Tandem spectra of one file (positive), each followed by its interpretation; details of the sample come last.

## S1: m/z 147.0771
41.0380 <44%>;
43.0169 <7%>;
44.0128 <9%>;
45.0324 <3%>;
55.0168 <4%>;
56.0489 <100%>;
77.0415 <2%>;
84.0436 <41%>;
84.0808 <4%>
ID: [M+H]+ of C5H10N2O3, probably Glutamine, NC(=O)CCC(N)C(=O)O. Likely class: Carboxylic acids and derivatives. Confidence 0.88. It comes off at 67 s.
Annotated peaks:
- 41.0380 C3H5+
- 43.0169 C2H3O+
- 44.0128 CH2NO+
- 55.0168 C3H3O+ (loss of C2H8N2O2)
- 56.0489 C3H6N+ (loss of C2H5NO3)
- 84.0436 C4H6NO+ (loss of CH5NO2)
Ranked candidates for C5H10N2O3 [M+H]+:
- Glutamine, NC(=O)CCC(N)C(=O)O, p=0.88
- not listed, p=0.12

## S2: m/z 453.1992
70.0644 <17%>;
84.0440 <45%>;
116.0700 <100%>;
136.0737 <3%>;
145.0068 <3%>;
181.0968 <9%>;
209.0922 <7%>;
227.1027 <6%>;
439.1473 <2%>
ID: [2M+H]+ of C10H14N2O4; a weak lead is PyroGlu-Pro, O=C1CCC(C(=O)N2CCCC2C(=O)O)N1 or something close to it. Likely class: Carboxylic acids and derivatives. This ion alone may not settle the call. Confidence 0.69. It comes off at 107 s.
Annotated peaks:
- 70.0644 C4H8N+
- 84.0440 C4H6NO+
- 116.0700 C5H10NO2+
- 181.0968 C9H13N2O2+
- 209.0922 C10H13N2O3+
- 227.1027 C10H15N2O4+

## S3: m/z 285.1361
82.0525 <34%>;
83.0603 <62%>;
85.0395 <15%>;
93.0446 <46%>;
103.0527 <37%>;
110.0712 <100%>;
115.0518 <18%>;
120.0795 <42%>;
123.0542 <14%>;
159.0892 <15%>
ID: Ion formula probably C15H17N4O2+. Confidence 0.70. It comes off at 111 s.
Annotated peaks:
- 83.0603 C4H7N2+
- 85.0395 C3H5N2O+
- 93.0446 C5H5N2+
- 103.0527 C8H7+
- 110.0712 C5H8N3+
- 120.0795 C8H10N+
- 123.0542 C6H7N2O+
Ranked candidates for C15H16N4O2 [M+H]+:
- CYCLO(-HIS-PHE), O=C1NC(Cc2cnc[nH]2)C(=O)NC1Cc1ccccc1, p=0.49
- not listed, p=0.51

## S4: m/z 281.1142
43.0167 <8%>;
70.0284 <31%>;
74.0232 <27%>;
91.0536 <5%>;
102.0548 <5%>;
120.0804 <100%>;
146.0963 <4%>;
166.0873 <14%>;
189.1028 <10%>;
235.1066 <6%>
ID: [M+H]+ of C13H16N2O5; probably Asp-Phe, NC(CC(=O)O)C(=O)NC(Cc1ccccc1)C(=O)O or a near isomer. Confidence 0.74. It comes off at 127 s.
Annotated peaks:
- 43.0167 C2H3O+
- 70.0284 C3H4NO+
- 74.0232 C2H4NO2+
- 91.0536 C7H7+
- 102.0548 C4H8NO2+
- 120.0804 C8H10N+
- 146.0963 C10H12N+
- 189.1028 C11H13N2O+ (loss of C2H4O4)
- 235.1066 C12H15N2O3+ (loss of CH2O2)
Ranked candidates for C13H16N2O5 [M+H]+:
- beta-aspartyl-phenylalanine, NC(CC(=O)NC(Cc1ccccc1)C(=O)O)C(=O)O, p=0.19
- Asp-Phe, NC(CC(=O)O)C(=O)NC(Cc1ccccc1)C(=O)O, p=0.06
- not listed, p=0.75

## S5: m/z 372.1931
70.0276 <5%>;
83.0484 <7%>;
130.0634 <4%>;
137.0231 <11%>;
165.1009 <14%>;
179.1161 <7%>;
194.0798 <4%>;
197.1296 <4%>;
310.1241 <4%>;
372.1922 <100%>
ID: By mass alone: 70.0276 C3H4NO+. It comes off at 134 s.

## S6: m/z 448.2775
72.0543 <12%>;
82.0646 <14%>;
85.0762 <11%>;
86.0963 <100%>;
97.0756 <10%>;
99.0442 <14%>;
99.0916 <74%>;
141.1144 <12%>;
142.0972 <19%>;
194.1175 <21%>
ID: By mass alone: 99.0916 C5H11N2+, 99.0442 C5H7O2+, 97.0756 C5H9N2+, 86.0963 C5H12N+, 85.0762 C4H9N2+, 82.0646 C5H8N+, 72.0543 C2H6N3+. Often a marker: 86.0963 (leucine or isoleucine immonium); isomers are possible. It comes off at 135 s.

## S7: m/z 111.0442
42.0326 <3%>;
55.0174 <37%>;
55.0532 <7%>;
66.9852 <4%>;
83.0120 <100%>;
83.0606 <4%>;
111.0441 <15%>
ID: Ion formula probably C6H7O2+. Confidence 0.50. It comes off at 149 s.
Annotated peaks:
- 55.0174 C3H3O+ (loss of C3H4O)
- 55.0532 C4H7+ (loss of C2O2)
- 83.0120 C4H3O2+ (loss of C2H4)
- 111.0441 C6H7O2+ precursor

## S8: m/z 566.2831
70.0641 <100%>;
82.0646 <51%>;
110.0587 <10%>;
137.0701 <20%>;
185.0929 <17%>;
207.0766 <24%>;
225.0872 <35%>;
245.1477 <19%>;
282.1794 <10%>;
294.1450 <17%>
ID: By mass alone: 82.0646 C5H8N+, 70.0641 C4H8N+. Often a marker: 70.0641 (proline immonium); isomers are possible. It comes off at 153 s.

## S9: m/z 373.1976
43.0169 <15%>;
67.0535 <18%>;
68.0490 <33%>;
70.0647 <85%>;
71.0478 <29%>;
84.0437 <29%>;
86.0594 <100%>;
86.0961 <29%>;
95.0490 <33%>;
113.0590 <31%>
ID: C17H29N2O7+; most likely C17H28N2O7 as [M+H]+. No structure assigned. Likely class: Carboxylic acids and derivatives. A better scan would help confirm this. Confidence 0.87. It comes off at 154 s.
Annotated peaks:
- 43.0169 C2H3O+
- 67.0535 C5H7+
- 68.0490 C4H6N+
- 70.0647 C4H8N+
- 71.0478 C4H7O+
- 84.0437 C4H6NO+
- 86.0594 C4H8NO+
- 86.0961 C5H12N+
- 95.0490 C6H7O+
- 113.0590 C6H9O2+
Ranked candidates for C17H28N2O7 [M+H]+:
- CC(=CC(=O)N(O)CCCC(N)C(=O)OCCC(C)=CC(=O)O)CCO (in silico), p=0.12
- not listed, p=0.88

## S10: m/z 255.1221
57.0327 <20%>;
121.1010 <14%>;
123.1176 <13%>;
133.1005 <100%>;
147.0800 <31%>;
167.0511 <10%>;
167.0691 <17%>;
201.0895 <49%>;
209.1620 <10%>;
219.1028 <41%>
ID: Precursor loses 3 H2O to 201.0895. By mass alone: 133.1005 C10H13+, 123.1176 C9H15+, 121.1010 C9H13+, 57.0327 C3H5O+. It comes off at 190 s.

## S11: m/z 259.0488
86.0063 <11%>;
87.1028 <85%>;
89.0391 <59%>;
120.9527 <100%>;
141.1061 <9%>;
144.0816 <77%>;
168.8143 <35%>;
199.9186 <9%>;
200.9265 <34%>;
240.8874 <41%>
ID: Ion formula probably C14H8N2NaO2+. This ion alone may not settle the call. Much of the strong signal is not assigned to this ion. It comes off at 230 s.

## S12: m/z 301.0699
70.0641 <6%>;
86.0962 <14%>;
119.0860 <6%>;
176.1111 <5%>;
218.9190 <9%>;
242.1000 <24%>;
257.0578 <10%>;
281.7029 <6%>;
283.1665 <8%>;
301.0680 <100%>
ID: By mass alone: 119.0860 C9H11+, 86.0962 C5H12N+, 70.0641 C4H8N+. Often a marker: 86.0962 (leucine or isoleucine immonium), 70.0641 (proline immonium); isomers are possible. It comes off at 236 s.

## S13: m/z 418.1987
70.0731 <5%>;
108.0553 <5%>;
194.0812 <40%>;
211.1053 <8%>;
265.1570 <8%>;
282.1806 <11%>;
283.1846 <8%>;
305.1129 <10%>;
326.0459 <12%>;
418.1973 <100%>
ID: Ion formula probably C21H28N3O6+. Confidence 0.58. It comes off at 245 s.
Annotated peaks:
- 108.0553 C5H6N3+
- 194.0812 C10H12NO3+
- 265.1570 C19H21O+
- 282.1806 C14H24N3O3+
- 305.1129 C15H17N2O5+
- 418.1973 C21H28N3O6+ precursor
Ranked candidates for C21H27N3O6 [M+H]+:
- O=C(NCCCCNCCCNC(=O)c1cccc(O)c1O)c1cccc(O)c1O, p=0.22
- mygalin, O=C(NCCCCNCCCNC(=O)c1cc(O)ccc1O)c1cc(O)ccc1O, p=0.07
- CN(CCCNC(=O)c1cccc(O)c1O)CCCNC(=O)c1cccc(O)c1O (in silico), p=0.04
- not listed, p=0.67

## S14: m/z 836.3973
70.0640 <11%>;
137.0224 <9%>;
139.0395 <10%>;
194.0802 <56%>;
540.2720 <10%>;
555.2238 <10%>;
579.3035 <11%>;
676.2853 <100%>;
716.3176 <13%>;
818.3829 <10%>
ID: Ion formula probably C43H55N7NaO9+. Confidence 0.55. It comes off at 245 s.
Annotated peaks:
- 70.0640 C4H8N+
- 137.0224 C7H5O3+
- 139.0395 C7H7O3+
- 194.0802 C10H12NO3+
- 818.3829 C43H53N7NaO8+ (loss of H2O)

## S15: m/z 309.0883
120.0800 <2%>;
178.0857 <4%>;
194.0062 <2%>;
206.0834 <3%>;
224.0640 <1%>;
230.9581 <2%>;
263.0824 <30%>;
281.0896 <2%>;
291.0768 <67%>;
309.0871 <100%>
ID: [M+H]+ of C17H12N2O4; best candidate, uncertain: Flazin, O=C(O)c1cc2c([nH]c3ccccc32)c(-c2ccc(CO)o2)n1. Confidence 0.68. It comes off at 269 s.
Annotated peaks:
- 263.0824 C16H11N2O2+ (loss of CH2O2)
- 291.0768 C17H11N2O3+ (loss of H2O)
- 309.0871 C17H13N2O4+ precursor
Ranked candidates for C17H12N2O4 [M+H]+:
- Flazin, O=C(O)c1cc2c([nH]c3ccccc32)c(-c2ccc(CO)o2)n1, p=0.68
- Chaetominedione, O=c1[nH]c(=O)c(-c2ccc(CO)o2)c2[nH]c3ccccc3cc1-2, p=0.06
- O=C(O)c1ccc2c(=O)n3c(c(O)c2n1)-c1ccccc1CC3, p=0.03
- O=C1c2ncccc2-c2[nH]c(=O)c3cc(CO)c(CO)cc3c21, p=0.03
- not listed, p=0.20

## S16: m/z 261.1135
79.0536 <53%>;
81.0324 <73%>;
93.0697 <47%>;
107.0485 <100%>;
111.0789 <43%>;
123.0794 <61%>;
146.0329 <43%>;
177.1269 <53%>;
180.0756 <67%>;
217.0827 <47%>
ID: By mass alone: 93.0697 C7H9+, 79.0536 C6H7+. It comes off at 272 s.

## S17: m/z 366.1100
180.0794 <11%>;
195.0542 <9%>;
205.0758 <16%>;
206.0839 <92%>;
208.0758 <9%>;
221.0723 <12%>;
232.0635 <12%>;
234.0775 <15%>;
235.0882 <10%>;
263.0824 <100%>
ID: C19H16N3O5+; most likely C19H15N3O5 as [M+H]+. No structure assigned. Confidence 0.90. It comes off at 281 s.
Annotated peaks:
- 180.0794 C13H10N+
- 195.0542 C12H7N2O+
- 205.0758 C14H9N2+
- 206.0839 C14H10N2+•
- 208.0758 C14H10NO+
- 232.0635 C15H8N2O+•
- 234.0775 C15H10N2O+•
- 263.0824 C16H11N2O2+
Ranked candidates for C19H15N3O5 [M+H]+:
- O=C(O)CNC(=O)c1cc2c([nH]c3ccccc32)c(-c2ccc(CO)o2)n1 (in silico), p=0.15
- not listed, p=0.85

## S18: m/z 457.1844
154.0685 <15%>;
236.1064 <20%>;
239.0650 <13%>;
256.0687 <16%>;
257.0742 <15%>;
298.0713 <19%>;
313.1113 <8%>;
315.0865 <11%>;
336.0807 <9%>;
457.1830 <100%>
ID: Composition C23H30NaO8+; not identified further. This ion alone may not settle the call. It comes off at 296 s.

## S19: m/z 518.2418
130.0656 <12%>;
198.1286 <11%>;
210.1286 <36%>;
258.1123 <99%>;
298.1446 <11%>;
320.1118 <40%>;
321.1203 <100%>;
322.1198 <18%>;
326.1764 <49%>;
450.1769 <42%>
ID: Precursor loses C5H8 to 450.1769. By mass alone: 130.0656 C9H8N+. Tentative formulas, best first: C27H36NO9+ (93% of fragment height). It comes off at 300 s.

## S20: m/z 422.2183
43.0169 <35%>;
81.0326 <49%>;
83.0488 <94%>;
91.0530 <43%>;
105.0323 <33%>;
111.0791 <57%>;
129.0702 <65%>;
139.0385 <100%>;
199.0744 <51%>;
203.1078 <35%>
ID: [M+NH4]+ of C22H28O7; best candidate, uncertain: Asteltoxin C, COc1cc(=O)oc(C=CC=CC=CC2OC3OC(C)C(C)(O)C3(C)C2O)c1C. Confidence 0.55. It comes off at 303 s.
Annotated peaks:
- 43.0169 C2H3O+
- 81.0326 C5H5O+
- 83.0488 C5H7O+
- 91.0530 C7H7+
- 105.0323 C7H5O+
- 111.0791 C7H11O+
- 129.0702 C10H9+
- 139.0385 C7H7O3+
- 199.0744 C13H11O2+
Ranked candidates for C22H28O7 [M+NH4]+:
- Asteltoxin C, COc1cc(=O)oc(C=CC=CC=CC2OC3OC(C)C(C)(O)C3(C)C2O)c1C, p=0.55
- COc1cc(C=CC=CC=CC2(C)OC3(C)C(C)OC(C)(C2O)C3O)oc(=O)c1, p=0.06
- not listed, p=0.39

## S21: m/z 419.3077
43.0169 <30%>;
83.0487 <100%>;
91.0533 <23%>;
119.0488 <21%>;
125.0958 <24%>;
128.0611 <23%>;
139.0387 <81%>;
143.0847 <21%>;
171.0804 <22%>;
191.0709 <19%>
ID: By mass alone: 143.0847 C11H11+, 43.0169 C2H3O+. It comes off at 328 s.

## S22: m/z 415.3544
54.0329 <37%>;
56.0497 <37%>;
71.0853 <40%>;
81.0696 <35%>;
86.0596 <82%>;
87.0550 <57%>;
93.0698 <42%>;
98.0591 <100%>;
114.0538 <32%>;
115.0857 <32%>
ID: C23H47N2O4+; most likely C23H46N2O4 as [M+H]+. No structure assigned. A better scan would help confirm this. Confidence 0.88. It comes off at 344 s.
Annotated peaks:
- 54.0329 C3H4N+
- 56.0497 C3H6N+
- 71.0853 C5H11+
- 81.0696 C6H9+
- 86.0596 C4H8NO+
- 87.0550 C3H7N2O+
- 93.0698 C7H9+
- 98.0591 C5H8NO+
- 114.0538 C5H8NO2+
- 115.0857 C5H11N2O+

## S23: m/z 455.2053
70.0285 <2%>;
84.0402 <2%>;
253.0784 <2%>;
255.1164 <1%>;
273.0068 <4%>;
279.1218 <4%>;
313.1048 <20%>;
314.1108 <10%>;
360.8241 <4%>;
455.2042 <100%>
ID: C24H32NaO7+; most likely C24H32O7 as [M+Na]+. No structure assigned. This ion alone may not settle the call. Confidence 0.76. It comes off at 356 s.
Annotated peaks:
- 279.1218 C15H19O5+
- 314.1108 C16H19NaO5+•
- 455.2042 C24H32NaO7+ precursor

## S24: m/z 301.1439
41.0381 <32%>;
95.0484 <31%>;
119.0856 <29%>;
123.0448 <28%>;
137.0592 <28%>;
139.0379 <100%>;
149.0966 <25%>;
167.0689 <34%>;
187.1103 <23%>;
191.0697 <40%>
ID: Composition C18H21O4+; not identified further. A better scan would help confirm this. Confidence 0.93. It comes off at 367 s.
Annotated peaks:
- 41.0381 C3H5+
- 95.0484 C6H7O+
- 119.0856 C9H11+
- 123.0448 C7H7O2+
- 137.0592 C8H9O2+
- 139.0379 C7H7O3+
- 149.0966 C10H13O+
- 167.0689 C9H11O3+
- 187.1103 C13H15O+
- 191.0697 C11H11O3+

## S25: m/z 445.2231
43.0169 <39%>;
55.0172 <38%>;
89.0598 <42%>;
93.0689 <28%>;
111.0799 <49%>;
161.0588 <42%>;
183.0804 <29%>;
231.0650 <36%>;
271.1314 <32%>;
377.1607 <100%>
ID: Ion formula probably C25H33O7+. Confidence 0.66. It comes off at 378 s.
Annotated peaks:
- 43.0169 C2H3O+
- 55.0172 C3H3O+
- 93.0689 C7H9+
- 111.0799 C7H11O+
- 161.0588 C10H9O2+
- 183.0804 C13H11O+
- 231.0650 C13H11O4+
- 271.1314 C17H19O3+
- 377.1607 C20H25O7+ (loss of C5H8)

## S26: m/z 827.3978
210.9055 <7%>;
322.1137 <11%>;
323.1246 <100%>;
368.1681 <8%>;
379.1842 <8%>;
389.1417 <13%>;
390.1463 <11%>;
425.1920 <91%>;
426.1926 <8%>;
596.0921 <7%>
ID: C46H60NaO12+; most likely C23H30O6 as [2M+Na]+. No structure assigned. This ion alone may not settle the call. Confidence 0.79. It comes off at 382 s.
Annotated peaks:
- 379.1842 C22H28NaO4+

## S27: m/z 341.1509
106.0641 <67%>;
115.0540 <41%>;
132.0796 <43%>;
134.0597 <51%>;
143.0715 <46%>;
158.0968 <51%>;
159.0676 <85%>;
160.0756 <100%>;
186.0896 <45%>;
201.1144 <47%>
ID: C19H21N2O4+; most likely C19H20N2O4 as [M+H]+. No structure assigned. Confidence 0.87. It comes off at 386 s.
Annotated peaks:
- 106.0641 C7H8N+
- 115.0540 C9H7+
- 132.0796 C9H10N+
- 134.0597 C8H8NO+
- 143.0715 C10H9N+•
- 158.0968 C11H12N+
- 159.0676 C10H9NO+•
- 160.0756 C10H10NO+
- 186.0896 C12H12NO+
- 201.1144 C13H15NO+•

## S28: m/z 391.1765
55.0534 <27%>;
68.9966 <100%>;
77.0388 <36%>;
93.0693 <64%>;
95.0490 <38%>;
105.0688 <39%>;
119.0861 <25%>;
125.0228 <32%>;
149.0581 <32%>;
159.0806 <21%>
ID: Ion formula probably C21H27O7+. May be an in-source fragment. Confidence 0.55. It comes off at 397 s.
Annotated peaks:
- 55.0534 C4H7+
- 68.9966 C3HO2+
- 77.0388 C6H5+
- 93.0693 C7H9+
- 95.0490 C6H7O+
- 105.0688 C8H9+
- 119.0861 C9H11+
- 125.0228 C6H5O3+
- 149.0581 C9H9O2+
- 159.0806 C11H11O+

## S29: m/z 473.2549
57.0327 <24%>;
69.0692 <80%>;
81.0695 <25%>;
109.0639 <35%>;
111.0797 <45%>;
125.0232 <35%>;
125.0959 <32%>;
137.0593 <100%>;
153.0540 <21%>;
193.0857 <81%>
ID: C27H37O7+; most likely C27H36O7 as [M+H]+. No structure assigned. Confidence 0.84. It comes off at 405 s.
Annotated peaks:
- 57.0327 C3H5O+
- 69.0692 C5H9+
- 81.0695 C6H9+
- 109.0639 C7H9O+
- 111.0797 C7H11O+
- 125.0232 C6H5O3+
- 125.0959 C8H13O+
- 137.0593 C8H9O2+
- 153.0540 C8H9O3+
- 193.0857 C11H13O3+

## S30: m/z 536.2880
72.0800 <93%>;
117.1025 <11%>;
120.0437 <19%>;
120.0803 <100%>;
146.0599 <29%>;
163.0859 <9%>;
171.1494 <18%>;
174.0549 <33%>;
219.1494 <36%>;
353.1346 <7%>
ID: C29H38N5O5+; most likely C29H37N5O5 as [M+H]+. No structure assigned. Confidence 0.77. It comes off at 408 s.
Annotated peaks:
- 72.0800 C4H10N+
- 117.1025 C5H13N2O+
- 120.0437 C7H6NO+
- 120.0803 C8H10N+
- 146.0599 C9H8NO+
- 163.0859 C9H11N2O+
- 171.1494 C9H19N2O+
- 174.0549 C10H8NO2+
- 219.1494 C13H19N2O+
- 353.1346 C21H21O5+

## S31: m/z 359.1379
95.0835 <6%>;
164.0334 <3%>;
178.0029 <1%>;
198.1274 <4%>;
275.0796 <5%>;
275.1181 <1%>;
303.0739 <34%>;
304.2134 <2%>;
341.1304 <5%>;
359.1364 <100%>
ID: C20H20N2NaO3+; most likely C20H20N2O3 as [M+Na]+. No structure assigned. This ion alone may not settle the call. Confidence 0.88. It comes off at 431 s.
Annotated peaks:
- 164.0334 C8H6NO3+
- 198.1274 C14H16N+
- 303.0739 C16H12N2NaO3+ (loss of C4H8)
- 359.1364 C20H20N2NaO3+ precursor

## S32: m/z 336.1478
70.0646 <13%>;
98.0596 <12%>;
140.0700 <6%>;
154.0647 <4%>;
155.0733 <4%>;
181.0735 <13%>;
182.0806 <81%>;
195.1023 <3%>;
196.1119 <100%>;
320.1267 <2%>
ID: By mass alone: 70.0646 C4H8N+. Tentative formulas, best first: C17H22NO6+ (90% of fragment height). It comes off at 435 s.

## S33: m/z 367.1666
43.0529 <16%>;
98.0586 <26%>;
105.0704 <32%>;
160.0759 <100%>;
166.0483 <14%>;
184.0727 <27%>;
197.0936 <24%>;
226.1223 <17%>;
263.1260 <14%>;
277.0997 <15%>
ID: C21H23N2O4+; most likely C21H22N2O4 as [M+H]+. No structure assigned. Confidence 0.80. It comes off at 453 s.
Annotated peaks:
- 43.0529 C3H7+
- 98.0586 C5H8NO+
- 105.0704 C8H9+
- 160.0759 C10H10NO+
- 166.0483 C8H8NO3+
- 184.0727 C9H12O4+•
- 226.1223 C15H16NO+
- 263.1260 C15H19O4+

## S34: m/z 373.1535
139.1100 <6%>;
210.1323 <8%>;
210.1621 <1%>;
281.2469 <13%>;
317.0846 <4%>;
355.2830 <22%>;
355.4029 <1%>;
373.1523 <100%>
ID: Ion formula probably C21H22N2NaO3+. This ion alone may not settle the call. It comes off at 455 s.

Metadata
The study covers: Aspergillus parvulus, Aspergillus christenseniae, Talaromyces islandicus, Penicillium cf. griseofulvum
Instrument: 6545 Q-TOF LC/MS
Study: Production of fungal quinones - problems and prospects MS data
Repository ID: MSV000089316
